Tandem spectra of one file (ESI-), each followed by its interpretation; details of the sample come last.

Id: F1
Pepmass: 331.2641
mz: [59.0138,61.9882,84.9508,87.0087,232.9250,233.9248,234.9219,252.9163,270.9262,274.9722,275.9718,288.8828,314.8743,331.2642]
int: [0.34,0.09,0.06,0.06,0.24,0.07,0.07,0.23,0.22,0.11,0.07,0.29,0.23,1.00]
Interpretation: Ion formula probably C22H35O2-. Retention 266 s. CE 30.

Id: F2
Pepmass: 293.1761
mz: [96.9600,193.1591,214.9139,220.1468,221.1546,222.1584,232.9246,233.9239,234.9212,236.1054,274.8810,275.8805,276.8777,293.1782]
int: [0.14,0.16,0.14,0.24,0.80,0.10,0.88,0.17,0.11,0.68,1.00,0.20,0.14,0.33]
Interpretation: Ion formula probably C17H25O4-. The call may need more than this one scan. Much of the strong signal is not assigned to this ion. Retention 326 s. CE 30.

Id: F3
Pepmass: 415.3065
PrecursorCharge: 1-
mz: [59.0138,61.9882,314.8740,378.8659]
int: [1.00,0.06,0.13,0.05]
ion: ["C2H3O2-",null,null,null]
Interpretation: Ion formula probably C23H43O6-. Retention 360 s. CE 30.

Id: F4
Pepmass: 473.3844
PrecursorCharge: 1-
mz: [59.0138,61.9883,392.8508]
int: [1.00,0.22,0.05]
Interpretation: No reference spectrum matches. Tentative formulas, best first: C27H53O6- 0.85. Small ions: 59.0138 C2H3O2-. Retention 566 s. CE 30.

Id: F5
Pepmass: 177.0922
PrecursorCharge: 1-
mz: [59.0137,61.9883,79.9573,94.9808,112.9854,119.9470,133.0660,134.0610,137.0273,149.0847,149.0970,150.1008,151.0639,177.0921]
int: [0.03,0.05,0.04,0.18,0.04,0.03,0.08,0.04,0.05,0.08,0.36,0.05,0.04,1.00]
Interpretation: Ion formula C11H13O2-; adduct and structure open. Retention 757 s. CE 30.

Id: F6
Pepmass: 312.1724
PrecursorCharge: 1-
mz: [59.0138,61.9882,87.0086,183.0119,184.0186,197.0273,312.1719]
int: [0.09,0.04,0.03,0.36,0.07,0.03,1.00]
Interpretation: Ion formula C17H27O3S-; adduct and structure open. Class: Benzene and substituted derivatives. What was isolated is the M+1 isotope of that ion. Retention 762 s. CE 30.

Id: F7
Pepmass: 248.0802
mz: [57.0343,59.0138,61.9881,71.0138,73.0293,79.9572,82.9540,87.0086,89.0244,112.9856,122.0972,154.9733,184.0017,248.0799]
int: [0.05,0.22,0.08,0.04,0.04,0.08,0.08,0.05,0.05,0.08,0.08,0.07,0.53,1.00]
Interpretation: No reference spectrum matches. No confident formula. Small ions: 89.0244 C3H5O3-, 87.0086 C3H3O3-, 73.0293 C3H5O2-, 71.0138 C3H3O2-, 59.0138 C2H3O2-, 57.0343 C3H5O-. Retention 769 s. CE 30.

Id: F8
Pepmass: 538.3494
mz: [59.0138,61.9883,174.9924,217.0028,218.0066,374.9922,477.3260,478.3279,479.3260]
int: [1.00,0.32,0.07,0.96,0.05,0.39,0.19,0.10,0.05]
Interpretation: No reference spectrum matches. No confident formula. Small ions: 59.0138 C2H3O2-. The spectrum may be mixed. Retention 796 s. CE 30.

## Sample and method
Source: Homo sapiens
Acquired on: Thermo Q Exactive Orbitrap
Material: blood serum
Clinical group: treatment-resistant depression
This injection: treatment: D; chromatography: Reversed phase; ACQUITY UPLC BEH C18 (50 x 2.1 mm, 1.7 µm)
Data set: Lipidomic alterations after a single session with ayahuasca in health and depression: a randomized placebo-controlled trial
